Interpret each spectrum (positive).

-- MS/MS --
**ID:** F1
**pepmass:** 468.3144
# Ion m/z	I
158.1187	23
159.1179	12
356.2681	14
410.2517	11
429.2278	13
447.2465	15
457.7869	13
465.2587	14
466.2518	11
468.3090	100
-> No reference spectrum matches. Formula: undetermined. By mass alone: 159.1179 C12H15+, 158.1187 C8H16NO2+. It comes off at 5.0 min.

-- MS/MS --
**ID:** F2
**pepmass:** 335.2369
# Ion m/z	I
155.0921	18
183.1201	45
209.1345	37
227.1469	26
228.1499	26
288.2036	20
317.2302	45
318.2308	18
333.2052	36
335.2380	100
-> The ion is C24H31O+. Another ion of the same compound would help confirm this. Much of the strong signal is not assigned to this ion. It comes off at 5.2 min.

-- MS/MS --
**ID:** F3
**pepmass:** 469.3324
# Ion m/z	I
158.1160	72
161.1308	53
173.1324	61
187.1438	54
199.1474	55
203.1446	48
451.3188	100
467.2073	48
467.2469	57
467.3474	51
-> The ion is C30H45O4+. It comes off at 4.9 min.

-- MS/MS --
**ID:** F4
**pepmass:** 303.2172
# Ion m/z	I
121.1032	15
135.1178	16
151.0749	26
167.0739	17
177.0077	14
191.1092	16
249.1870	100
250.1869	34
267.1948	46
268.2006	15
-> Tentative composition C16H31O5+. It comes off at 4.9 min.
Peak assignments: 267.1948 = C16H27O3+; 249.1870 = C16H25O2+; 151.0749 = C9H11O2+; 135.1178 = C10H15+

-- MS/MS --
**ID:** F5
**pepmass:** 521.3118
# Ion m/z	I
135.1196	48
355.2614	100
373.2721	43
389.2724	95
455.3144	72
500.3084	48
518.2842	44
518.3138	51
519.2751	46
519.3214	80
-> Tentative composition C29H45O8+. Another ion of the same compound would help confirm this. Much of the strong signal is not assigned to this ion. It comes off at 5.0 min.

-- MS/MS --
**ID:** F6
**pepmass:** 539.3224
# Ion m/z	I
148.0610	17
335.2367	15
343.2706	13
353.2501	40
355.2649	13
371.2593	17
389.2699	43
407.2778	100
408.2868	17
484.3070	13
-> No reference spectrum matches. Formula: undetermined. It comes off at 4.9 min.

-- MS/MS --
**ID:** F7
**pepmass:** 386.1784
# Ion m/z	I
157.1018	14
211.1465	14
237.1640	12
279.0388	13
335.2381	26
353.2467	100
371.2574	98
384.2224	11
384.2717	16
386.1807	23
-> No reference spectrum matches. Formula: undetermined. By mass alone: 157.1018 C12H13+. It comes off at 4.4 min.

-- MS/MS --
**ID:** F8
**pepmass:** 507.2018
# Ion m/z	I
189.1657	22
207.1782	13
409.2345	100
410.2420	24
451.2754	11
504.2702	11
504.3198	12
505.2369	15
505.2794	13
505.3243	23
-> Tentative composition C24H36NaO8S+. Another ion of the same compound would help confirm this. It comes off at 4.3 min.

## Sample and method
Source: Mus musculus
Acquired on: maXis
Preparation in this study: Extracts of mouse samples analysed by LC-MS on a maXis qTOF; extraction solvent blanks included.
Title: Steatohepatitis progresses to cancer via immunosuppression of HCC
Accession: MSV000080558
